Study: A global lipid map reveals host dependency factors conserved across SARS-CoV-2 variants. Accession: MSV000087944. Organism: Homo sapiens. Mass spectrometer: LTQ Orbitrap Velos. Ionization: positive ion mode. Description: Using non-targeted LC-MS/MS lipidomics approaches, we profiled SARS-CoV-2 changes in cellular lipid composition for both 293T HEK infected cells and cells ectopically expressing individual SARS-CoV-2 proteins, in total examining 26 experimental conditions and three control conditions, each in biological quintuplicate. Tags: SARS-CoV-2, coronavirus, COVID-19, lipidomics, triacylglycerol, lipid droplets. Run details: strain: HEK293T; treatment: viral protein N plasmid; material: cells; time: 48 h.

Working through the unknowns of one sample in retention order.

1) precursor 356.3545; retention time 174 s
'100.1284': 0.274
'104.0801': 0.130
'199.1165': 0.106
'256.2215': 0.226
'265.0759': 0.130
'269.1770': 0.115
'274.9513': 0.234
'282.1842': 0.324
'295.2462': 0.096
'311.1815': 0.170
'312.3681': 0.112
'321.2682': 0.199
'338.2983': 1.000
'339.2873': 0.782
Ion formula probably C22H46NO2+. Some main peaks are unassigned, so the spectrum may be mixed.

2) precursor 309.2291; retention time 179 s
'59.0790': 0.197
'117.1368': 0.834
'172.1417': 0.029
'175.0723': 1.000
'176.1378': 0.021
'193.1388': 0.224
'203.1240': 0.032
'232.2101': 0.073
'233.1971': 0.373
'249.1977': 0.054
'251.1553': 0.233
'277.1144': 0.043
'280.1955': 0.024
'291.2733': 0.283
Ion formula probably C15H33O6+. A better scan would help confirm this. Some main peaks are unassigned, so the spectrum may be mixed.

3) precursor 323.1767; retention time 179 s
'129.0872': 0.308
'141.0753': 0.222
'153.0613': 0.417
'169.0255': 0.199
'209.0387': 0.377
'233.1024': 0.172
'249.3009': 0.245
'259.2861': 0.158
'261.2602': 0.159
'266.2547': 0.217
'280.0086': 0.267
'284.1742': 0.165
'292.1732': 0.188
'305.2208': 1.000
Ion formula probably C20H23N2O2+. A better scan would help confirm this. Some main peaks are unassigned, so the spectrum may be mixed.

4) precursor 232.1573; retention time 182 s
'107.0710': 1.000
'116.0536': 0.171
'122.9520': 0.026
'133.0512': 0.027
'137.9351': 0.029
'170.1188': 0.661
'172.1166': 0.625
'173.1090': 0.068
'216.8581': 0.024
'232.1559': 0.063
Low-mass fragments fit 170.1188 C9H16NO2+.

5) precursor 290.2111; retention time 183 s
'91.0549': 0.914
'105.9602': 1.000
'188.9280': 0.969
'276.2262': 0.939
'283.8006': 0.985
Ion formula probably C16H29NNaO2+. This ion alone may not settle the call.

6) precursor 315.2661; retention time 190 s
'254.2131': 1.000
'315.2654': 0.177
Tentative formulas, best first: C17H35N2O3+ (score 0.34, explains 44%).

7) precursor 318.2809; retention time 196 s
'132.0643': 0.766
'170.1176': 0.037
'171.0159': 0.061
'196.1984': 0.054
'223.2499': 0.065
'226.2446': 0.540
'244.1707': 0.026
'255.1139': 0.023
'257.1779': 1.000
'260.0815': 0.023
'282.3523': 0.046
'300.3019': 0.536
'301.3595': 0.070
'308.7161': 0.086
Composition C21H36NO+; not identified further. Some main peaks are unassigned, so the spectrum may be mixed.

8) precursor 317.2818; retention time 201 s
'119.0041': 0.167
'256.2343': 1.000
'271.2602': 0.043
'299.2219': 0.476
Composition C17H37N2O3+; not identified further. A better scan would help confirm this. Some main peaks are unassigned, so the spectrum may be mixed.

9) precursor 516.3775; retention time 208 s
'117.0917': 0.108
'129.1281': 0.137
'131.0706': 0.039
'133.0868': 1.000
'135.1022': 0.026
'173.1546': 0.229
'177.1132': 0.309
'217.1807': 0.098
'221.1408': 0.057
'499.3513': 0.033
[M+NH4]+ of C24H50O10; best candidate, uncertain: CCCCCCOCCOCCOCCOCCOCCOCCOCCOCCOCCO. Class: Organooxygen compounds. Confidence 0.62.
Peak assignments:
- 117.0917: C6H13O2+
- 129.1281: C8H17O+
- 133.0868: C6H13O3+
- 173.1546: C10H21O2+
- 177.1132: C8H17O4+
- 217.1807: C12H25O3+
Possible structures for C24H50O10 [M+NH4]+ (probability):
- 62% CCCCCCOCCOCCOCCOCCOCCOCCOCCOCCOCCO
- 3% CCC(C)CCOCCOCCOCCOCCOCCOCCOCCOCCOCCO (in silico)
- 35% none of these

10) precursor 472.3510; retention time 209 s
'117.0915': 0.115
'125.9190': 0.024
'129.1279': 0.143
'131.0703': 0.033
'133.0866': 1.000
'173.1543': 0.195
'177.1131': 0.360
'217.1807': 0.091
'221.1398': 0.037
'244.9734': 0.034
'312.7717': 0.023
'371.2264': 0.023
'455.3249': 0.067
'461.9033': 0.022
[M+NH4]+ of C22H46O9; best candidate, uncertain: CCCCCCOCCOCCOCCOCCOCCOCCOCCOCCO. Class: Organooxygen compounds. Confidence 0.66.
Peak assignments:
- 117.0915: C6H13O2+
- 129.1279: C8H17O+
- 133.0866: C6H13O3+
- 173.1543: C10H21O2+
- 177.1131: C8H17O4+
- 217.1807: C12H25O3+
- 455.3249: C22H47O9+ (NH3 lost)
Possible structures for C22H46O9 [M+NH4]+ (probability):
- 66% CCCCCCOCCOCCOCCOCCOCCOCCOCCOCCO
- 8% CCC(C)CCOCCOCCOCCOCCOCCOCCOCCOCCO
- 26% none of these

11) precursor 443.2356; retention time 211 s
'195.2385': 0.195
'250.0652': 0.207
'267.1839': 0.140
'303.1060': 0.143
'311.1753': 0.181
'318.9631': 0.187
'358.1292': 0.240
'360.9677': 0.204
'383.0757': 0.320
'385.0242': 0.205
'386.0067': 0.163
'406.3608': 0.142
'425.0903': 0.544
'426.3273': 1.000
Ion formula probably C28H31N2O3+. A better scan would help confirm this. Some main peaks are unassigned, so the spectrum may be mixed.

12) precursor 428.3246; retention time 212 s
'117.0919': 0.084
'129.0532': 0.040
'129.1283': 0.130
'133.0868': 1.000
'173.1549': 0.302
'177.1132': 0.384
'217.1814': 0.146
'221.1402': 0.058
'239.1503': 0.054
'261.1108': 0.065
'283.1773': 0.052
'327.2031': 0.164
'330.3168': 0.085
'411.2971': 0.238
[M+NH4]+ of C20H42O8; best candidate, uncertain: CCCCCCOCCOCCOCCOCCOCCOCCOCCO. Class: Organooxygen compounds. Confidence 0.51.
Peak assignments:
- 117.0919: C6H13O2+
- 129.1283: C8H17O+
- 133.0868: C6H13O3+
- 173.1549: C10H21O2+
- 177.1132: C8H17O4+
- 217.1814: C12H25O3+
- 221.1402: C10H21O5+
- 239.1503: C10H23O6+
- 283.1773: C12H27O7+
- 327.2031: C14H31O8+
- 411.2971: C20H43O8+ (NH3 lost)
Possible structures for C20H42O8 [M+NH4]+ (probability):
- 51% CCCCCCOCCOCCOCCOCCOCCOCCOCCO
- 10% CCC(C)CCOCCOCCOCCOCCOCCOCCOCCO
- 6% CC(C)(C)CCOCCOCCOCCOCCOCCOCCOCCO
- 3% CCCC(C)COCCOCCOCCOCCOCCOCCOCCO
- 30% none of these

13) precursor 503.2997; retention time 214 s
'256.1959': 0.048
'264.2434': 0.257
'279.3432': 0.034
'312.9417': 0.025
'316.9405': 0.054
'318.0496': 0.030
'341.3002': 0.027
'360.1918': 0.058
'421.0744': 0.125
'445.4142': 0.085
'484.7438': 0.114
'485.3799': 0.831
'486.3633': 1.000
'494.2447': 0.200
Ion formula probably C24H43N2O9+. This ion alone may not settle the call. Some main peaks are unassigned, so the spectrum may be mixed.

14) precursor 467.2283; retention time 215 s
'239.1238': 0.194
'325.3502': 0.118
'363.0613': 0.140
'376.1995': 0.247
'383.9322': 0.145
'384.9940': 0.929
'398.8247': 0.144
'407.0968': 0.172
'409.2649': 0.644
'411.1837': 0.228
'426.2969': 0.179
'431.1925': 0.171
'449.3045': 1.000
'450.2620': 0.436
Ion formula probably C22H36NaO9+. This ion alone may not settle the call. Some main peaks are unassigned, so the spectrum may be mixed.

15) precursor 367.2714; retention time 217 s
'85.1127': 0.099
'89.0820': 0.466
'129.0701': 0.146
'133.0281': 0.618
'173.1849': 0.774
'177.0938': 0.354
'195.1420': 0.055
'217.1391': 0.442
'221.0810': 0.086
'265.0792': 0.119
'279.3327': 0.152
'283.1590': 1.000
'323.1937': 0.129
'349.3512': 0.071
Composition C18H39O7+; not identified further. A better scan would help confirm this. Some main peaks are unassigned, so the spectrum may be mixed.

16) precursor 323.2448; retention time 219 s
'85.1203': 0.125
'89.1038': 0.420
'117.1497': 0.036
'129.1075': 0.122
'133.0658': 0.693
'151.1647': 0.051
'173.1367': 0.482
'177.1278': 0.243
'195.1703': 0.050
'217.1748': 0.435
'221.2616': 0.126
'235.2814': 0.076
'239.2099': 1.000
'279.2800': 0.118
Composition C16H35O6+; not identified further. A better scan would help confirm this. Some main peaks are unassigned, so the spectrum may be mixed.

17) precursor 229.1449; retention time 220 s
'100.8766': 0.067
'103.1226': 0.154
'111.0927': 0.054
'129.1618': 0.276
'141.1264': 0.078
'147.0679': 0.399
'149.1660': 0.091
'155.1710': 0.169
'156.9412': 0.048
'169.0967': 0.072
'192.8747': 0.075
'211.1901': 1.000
Composition C12H21O4+; not identified further. A better scan would help confirm this. Some main peaks are unassigned, so the spectrum may be mixed.

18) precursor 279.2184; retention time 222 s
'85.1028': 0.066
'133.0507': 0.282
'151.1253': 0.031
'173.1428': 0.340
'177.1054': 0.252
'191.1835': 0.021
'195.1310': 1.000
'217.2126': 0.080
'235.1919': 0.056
Composition C14H31O5+; not identified further. A better scan would help confirm this. Some main peaks are unassigned, so the spectrum may be mixed.

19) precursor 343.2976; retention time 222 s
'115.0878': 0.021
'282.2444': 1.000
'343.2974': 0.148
Ion formula probably C19H39N2O3+. Confidence 0.75.
Peak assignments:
- 282.2444: C17H32NO2+ (C2H7NO lost)
- 343.2974: C19H39N2O3+ (precursor)

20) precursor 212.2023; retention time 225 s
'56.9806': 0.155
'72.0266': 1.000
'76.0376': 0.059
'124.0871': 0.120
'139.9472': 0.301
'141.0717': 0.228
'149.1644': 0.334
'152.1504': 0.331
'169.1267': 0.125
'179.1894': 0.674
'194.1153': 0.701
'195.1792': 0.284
Ion formula probably C13H26NO+. A better scan would help confirm this. Some main peaks are unassigned, so the spectrum may be mixed.

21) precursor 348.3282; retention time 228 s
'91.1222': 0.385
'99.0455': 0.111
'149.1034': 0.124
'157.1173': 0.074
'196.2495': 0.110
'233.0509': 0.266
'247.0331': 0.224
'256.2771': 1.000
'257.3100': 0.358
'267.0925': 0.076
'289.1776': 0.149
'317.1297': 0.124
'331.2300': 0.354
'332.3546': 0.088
Ion formula probably C23H42NO+. Some main peaks are unassigned, so the spectrum may be mixed.

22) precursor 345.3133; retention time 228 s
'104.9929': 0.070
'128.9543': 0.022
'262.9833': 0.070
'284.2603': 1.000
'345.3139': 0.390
Ion formula probably C19H41N2O3+. A better scan would help confirm this. Confidence 0.75.
Peak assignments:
- 284.2603: C17H34NO2+ (C2H7NO lost)
- 345.3139: C19H41N2O3+ (precursor)

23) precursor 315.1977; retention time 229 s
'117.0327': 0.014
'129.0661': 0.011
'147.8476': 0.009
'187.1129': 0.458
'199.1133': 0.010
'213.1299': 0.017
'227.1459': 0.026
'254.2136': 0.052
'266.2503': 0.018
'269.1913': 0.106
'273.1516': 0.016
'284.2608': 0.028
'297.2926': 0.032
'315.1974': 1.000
Ion formula probably C20H27O3+. A better scan would help confirm this. Confidence 0.69.
Peak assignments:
- 187.1129: C13H15O+
- 269.1913: C19H25O+ (CH2O2 lost)
- 315.1974: C20H27O3+ (precursor)
Possible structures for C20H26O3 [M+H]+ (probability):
- 10% CC(C)c1ccc2c(c1)C(=O)CC1C(C)(C(=O)O)CCCC21C
- 90% none of these

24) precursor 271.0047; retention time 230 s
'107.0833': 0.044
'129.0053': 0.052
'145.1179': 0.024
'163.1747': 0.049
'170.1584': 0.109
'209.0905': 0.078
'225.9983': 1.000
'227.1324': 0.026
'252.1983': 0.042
Likely inorganic or metal-containing ion. A better scan would help confirm this. Confidence 0.78.

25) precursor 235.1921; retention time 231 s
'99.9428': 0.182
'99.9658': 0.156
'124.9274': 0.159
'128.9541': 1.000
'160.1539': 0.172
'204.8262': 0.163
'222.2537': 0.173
Ion formula probably C12H27O4+. A better scan would help confirm this.

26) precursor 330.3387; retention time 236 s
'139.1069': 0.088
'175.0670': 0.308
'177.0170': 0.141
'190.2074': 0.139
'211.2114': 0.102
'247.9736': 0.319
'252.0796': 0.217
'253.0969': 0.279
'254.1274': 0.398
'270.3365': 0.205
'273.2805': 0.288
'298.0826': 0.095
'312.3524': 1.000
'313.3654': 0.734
Ion formula probably C20H44NO2+. Some main peaks are unassigned, so the spectrum may be mixed.

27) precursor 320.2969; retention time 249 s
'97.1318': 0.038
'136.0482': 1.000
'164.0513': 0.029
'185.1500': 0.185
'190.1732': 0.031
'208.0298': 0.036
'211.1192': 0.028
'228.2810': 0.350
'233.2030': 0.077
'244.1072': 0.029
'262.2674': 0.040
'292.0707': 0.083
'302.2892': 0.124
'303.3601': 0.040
Ion formula probably C21H38NO+. A better scan would help confirm this. Some main peaks are unassigned, so the spectrum may be mixed.

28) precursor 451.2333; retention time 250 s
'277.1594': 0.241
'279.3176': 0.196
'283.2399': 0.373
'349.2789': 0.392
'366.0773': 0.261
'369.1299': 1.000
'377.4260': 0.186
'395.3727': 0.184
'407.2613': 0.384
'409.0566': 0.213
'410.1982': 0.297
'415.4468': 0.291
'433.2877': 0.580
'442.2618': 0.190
Ion formula probably C22H36NaO8+. This ion alone may not settle the call. Some main peaks are unassigned, so the spectrum may be mixed.

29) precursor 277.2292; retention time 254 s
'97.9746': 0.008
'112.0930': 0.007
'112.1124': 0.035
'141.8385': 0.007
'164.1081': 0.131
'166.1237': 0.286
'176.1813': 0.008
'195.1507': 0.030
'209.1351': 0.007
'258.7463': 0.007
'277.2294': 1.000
Ion formula probably C17H29N2O+. Confidence 0.56.
Peak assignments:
- 112.1124: C7H14N+
- 164.1081: C10H14NO+
- 166.1237: C10H16NO+
- 195.1507: C11H19N2O+ (C6H10 lost)
- 277.2294: C17H29N2O+ (precursor)
